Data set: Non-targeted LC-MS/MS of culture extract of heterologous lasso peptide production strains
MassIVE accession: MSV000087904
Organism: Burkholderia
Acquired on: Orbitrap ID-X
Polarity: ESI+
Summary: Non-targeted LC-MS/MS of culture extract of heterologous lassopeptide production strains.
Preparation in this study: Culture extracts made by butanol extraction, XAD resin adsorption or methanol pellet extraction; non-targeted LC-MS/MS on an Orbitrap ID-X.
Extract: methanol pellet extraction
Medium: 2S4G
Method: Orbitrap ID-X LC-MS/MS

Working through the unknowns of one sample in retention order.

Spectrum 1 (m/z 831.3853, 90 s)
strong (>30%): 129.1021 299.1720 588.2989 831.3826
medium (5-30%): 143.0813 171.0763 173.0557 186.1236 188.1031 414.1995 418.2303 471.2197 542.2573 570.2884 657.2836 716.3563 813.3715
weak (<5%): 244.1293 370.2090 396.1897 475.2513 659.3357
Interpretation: By mass alone: 173.0557 C6H9N2O4+, 171.0763 C7H11N2O3+, 143.0813 C6H11N2O2+, 129.1021 C6H13N2O+. No confident formula. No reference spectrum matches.

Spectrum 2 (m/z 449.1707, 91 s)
strong (>30%): 86.0600 [C4H8NO+] 104.0528 [C4H10NS+] 171.0765 [C7H11N2O3+] 318.1296 [C12H20N3O7+]
medium (5-30%): 68.0494 [C4H6N+] 70.0651 [C4H8N+] 143.0815 [C6H11N2O2+] 148.0604 [C5H10NO4+] 170.0449 [C7H8NO4+] 187.0713 [C7H11N2O4+] 197.0922 [C9H13N2O3+] 205.0821 [C7H13N2O5+] 217.1007 245.0957 [C10H17N2O3S+] 449.1701 [C17H29N4O8S+ precursor]
weak (<5%): 130.0498 [C5H8NO3+] 300.1195 [C12H18N3O6+] 302.1176 [C12H20N3O4S+]
Interpretation: Likely formula C17H28N4O8S ([M+H]+, ion C17H29N4O8S+).
Structure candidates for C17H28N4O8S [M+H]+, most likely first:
- CSCCC(N)C(=O)N1CC(O)CC1C(=O)NCC(=O)NC(CCC(=O)O)C(=O)O (in silico) 21%
- none of these 79%

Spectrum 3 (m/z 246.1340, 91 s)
strong (>30%): 86.0601 [C4H8NO+] 86.0964 [C5H12N+] 87.0998 99.0917 132.0655 [C5H10NO3+] 133.0689
medium (5-30%): 68.0495 [C4H6N+] 70.0651 [C4H8N+] 72.0808 [C4H10N+] 87.0315 87.0634 102.0173 131.0577 148.0229 182.1178 [C10H16NO2+ loss of CH2O2 + H2O] 200.1282 [C10H18NO3+ loss of CH2O2]
weak (<5%): 59.0366 69.0529 88.0393 [C3H6NO2+] 228.1233 [C11H18NO4+ loss of H2O]
Interpretation: Likely formula C11H19NO5 ([M+H]+, ion C11H20NO5+). Class: Carboxylic acids and derivatives.
Structure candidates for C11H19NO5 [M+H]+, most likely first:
- CC(C)CC(C(=O)O)N1CC(O)CC1C(=O)O 30%
- CCC(C)C(C(=O)O)N1CC(O)CC1C(=O)O (in silico) 6%
- none of these 64%

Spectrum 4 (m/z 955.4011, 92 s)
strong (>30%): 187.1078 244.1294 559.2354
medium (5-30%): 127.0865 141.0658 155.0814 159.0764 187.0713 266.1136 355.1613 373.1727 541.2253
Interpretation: By mass alone: 159.0764 C6H11N2O3+, 155.0814 C7H11N2O2+, 141.0658 C6H9N2O2+, 127.0865 C6H11N2O+. No confident formula. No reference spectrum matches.

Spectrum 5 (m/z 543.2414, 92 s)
strong (>30%): 127.0866 [C6H11N2O+] 155.0815 [C7H11N2O2+] 171.0765 [C7H11N2O3+] 199.1077 [C9H15N2O3+] 227.1027 [C10H15N2O4+] 229.1184 [C10H17N2O4+] 284.1243 [C12H18N3O5+] 373.1715 [C15H25N4O7+] 397.1715 [C17H25N4O7+] 543.2397 [C22H35N6O10+ precursor]
medium (5-30%): 86.0600 [C4H8NO+] 90.0549 [C3H8NO2+] 132.0656 [C5H10NO3+] 143.0815 [C6H11N2O2+] 187.0714 [C7H11N2O4+] 187.1079 [C8H15N2O3+] 244.1293 [C10H18N3O4+] 256.1292 [C11H18N3O4+] 258.1085 [C10H16N3O5+] 268.1293 [C12H18N3O4+] 276.1195 [C10H18N3O6+] 286.1029 [C11H16N3O6+] 286.1396 [C12H20N3O5+] 302.1344 [C12H20N3O6+] 341.1449 351.1659 355.1608 357.1765 369.1766 430.1929 [C17H28N5O8+] 454.1923 [C19H28N5O8+ loss of C3H7NO2]
weak (<5%): 116.0706 [C5H10NO2+] 147.0764 [C5H11N2O3+] 183.0764 [C8H11N2O3+]
Interpretation: Likely formula C22H34N6O10 ([M+H]+, ion C22H35N6O10+).
Structure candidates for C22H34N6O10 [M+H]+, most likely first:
- CC(NC(=O)CNC(=O)C(CCC(=O)O)NC(=O)C1CCCN1C(=O)CNC(=O)C1CC(O)CN1)C(=O)O (in silico) 15%
- none of these 85%

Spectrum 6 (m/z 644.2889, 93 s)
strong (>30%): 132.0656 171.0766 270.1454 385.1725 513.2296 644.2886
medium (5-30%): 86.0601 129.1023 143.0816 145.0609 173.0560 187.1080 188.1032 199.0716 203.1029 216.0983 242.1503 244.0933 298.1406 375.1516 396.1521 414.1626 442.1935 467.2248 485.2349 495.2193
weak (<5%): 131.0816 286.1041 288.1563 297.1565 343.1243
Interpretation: By mass alone: 173.0560 C6H9N2O4+, 171.0766 C7H11N2O3+, 145.0609 C5H9N2O3+, 143.0816 C6H11N2O2+, 132.0656 C5H10NO3+, 129.1023 C6H13N2O+, 86.0601 C4H8NO+. Candidate ion formulas, none certain: C25H46N3O16+, score 0.15. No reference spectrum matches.

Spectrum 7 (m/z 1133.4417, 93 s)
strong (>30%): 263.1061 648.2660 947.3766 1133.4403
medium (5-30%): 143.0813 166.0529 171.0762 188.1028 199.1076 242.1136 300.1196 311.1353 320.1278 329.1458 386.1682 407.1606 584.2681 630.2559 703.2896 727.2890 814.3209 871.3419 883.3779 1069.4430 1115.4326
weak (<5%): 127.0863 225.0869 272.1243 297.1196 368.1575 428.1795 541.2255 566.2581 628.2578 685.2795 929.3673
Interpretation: By mass alone: 171.0762 C7H11N2O3+, 143.0813 C6H11N2O2+, 127.0863 C6H11N2O+. No confident formula. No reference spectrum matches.

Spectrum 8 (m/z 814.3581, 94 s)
strong (>30%): 229.1184 [C10H17N2O4+] 628.2940
medium (5-30%): 127.0864 [C6H11N2O+] 132.0653 [C5H10NO3+] 155.0813 [C7H11N2O2+] 171.0764 [C7H11N2O3+] 254.1136 [C11H16N3O4+] 272.1245 286.1404 325.1509 343.1614 382.1729 400.1838 511.2147 529.2250 568.2366 586.2474 814.3560 [C33H52N9O15+ precursor]
weak (<5%): 226.1188 [C10H16N3O3+] 357.1774 683.2974
Interpretation: Ion formula probably C33H52N9O15+.
Structure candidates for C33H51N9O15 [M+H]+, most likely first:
- CC1(C)C(=O)N(CC(O)Cn2c(=O)n(CC(O)CN3C(=O)N(CCO)C(C)(C)C3=O)c(=O)n(CC(O)CN3C(=O)N(CCO)C(C)(C)C3=O)c2=O)C(=O)N1CCO 19%
- none of these 81%

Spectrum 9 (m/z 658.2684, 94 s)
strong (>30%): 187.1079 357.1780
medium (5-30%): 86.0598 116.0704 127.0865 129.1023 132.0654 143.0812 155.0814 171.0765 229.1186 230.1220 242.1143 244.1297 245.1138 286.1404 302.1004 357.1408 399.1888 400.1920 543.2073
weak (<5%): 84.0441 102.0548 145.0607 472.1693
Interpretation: By mass alone: 171.0765 C7H11N2O3+, 155.0814 C7H11N2O2+, 143.0812 C6H11N2O2+, 132.0654 C5H10NO3+, 129.1023 C6H13N2O+, 127.0865 C6H11N2O+, 116.0704 C5H10NO2+, 86.0598 C4H8NO+. No confident formula. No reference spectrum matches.

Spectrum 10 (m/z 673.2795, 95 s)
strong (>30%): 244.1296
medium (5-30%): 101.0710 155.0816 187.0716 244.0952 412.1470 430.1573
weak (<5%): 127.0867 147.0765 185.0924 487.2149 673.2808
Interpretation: By mass alone: 155.0816 C7H11N2O2+, 101.0710 C4H9N2O+. No confident formula. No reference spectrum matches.

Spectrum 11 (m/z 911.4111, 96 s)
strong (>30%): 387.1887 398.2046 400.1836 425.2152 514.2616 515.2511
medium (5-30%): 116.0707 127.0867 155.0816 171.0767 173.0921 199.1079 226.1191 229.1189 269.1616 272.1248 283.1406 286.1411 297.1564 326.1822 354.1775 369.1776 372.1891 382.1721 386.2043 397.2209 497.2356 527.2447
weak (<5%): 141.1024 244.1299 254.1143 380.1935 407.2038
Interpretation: By mass alone: 173.0921 C7H13N2O3+, 171.0767 C7H11N2O3+, 155.0816 C7H11N2O2+, 127.0867 C6H11N2O+, 116.0707 C5H10NO2+. No confident formula. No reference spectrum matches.

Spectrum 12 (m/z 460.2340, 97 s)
strong (>30%): 70.0652 [C4H8N+] 255.1457 [C11H19N4O3+] 312.1674 [C13H22N5O4+] 460.2342 [C18H34N7O5S+ precursor]
medium (5-30%): 104.0529 [C4H10NS+] 112.0870 [C5H10N3+] 115.0867 [C5H11N2O+] 116.0707 [C5H10NO2+] 127.0867 [C6H11N2O+] 140.0820 [C6H10N3O+] 152.0820 [C7H10N3O+] 155.0816 [C7H11N2O2+] 158.0926 [C6H12N3O2+] 175.1193 [C6H15N4O2+] 212.1399 [C10H18N3O2+] 215.1145 [C8H15N4O3+] 272.1723 [C11H22N5O3+] 289.1337 [C11H21N4O3S+] 443.2076 [C18H31N6O5S+ loss of NH3]
weak (<5%): 213.1238 [C10H17N2O3+] 269.1614 [C12H21N4O3+]
Interpretation: Likely formula C18H33N7O5S ([M+H]+, ion C18H34N7O5S+).
Structure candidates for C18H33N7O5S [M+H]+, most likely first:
- CSCCC(N)C(=O)NCC(=O)N1CCCC1C(=O)NC(CCCNC(=N)N)C(=O)O (in silico) 14%
- CSCCC(NC(=O)CN)C(=O)N1CCCC1C(=O)NC(CCCN=C(N)N)C(=O)O 3%
- none of these 83%

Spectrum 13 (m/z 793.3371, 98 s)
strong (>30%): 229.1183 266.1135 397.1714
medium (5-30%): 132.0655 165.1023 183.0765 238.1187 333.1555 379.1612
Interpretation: Possibly a dimer of the ion at 397.1714. By mass alone: 165.1023 C9H13N2O+, 132.0655 C5H10NO3+. No confident formula. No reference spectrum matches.

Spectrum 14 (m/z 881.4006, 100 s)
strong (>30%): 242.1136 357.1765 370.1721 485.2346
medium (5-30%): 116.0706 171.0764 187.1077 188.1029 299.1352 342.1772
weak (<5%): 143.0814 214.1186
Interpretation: By mass alone: 171.0764 C7H11N2O3+, 116.0706 C5H10NO2+. No confident formula. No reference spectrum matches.

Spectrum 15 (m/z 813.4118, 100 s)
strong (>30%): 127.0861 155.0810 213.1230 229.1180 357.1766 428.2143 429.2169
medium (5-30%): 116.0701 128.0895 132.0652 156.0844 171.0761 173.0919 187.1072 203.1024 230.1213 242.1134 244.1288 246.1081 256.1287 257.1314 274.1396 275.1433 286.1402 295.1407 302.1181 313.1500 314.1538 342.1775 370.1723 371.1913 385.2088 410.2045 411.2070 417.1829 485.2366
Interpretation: By mass alone: 173.0919 C7H13N2O3+, 171.0761 C7H11N2O3+, 132.0652 C5H10NO3+, 116.0701 C5H10NO2+. No confident formula. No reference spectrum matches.

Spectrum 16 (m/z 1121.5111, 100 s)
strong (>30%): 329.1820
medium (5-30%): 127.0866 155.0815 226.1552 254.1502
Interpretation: By mass alone: 155.0815 C7H11N2O2+, 127.0866 C6H11N2O+. No confident formula. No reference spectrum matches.
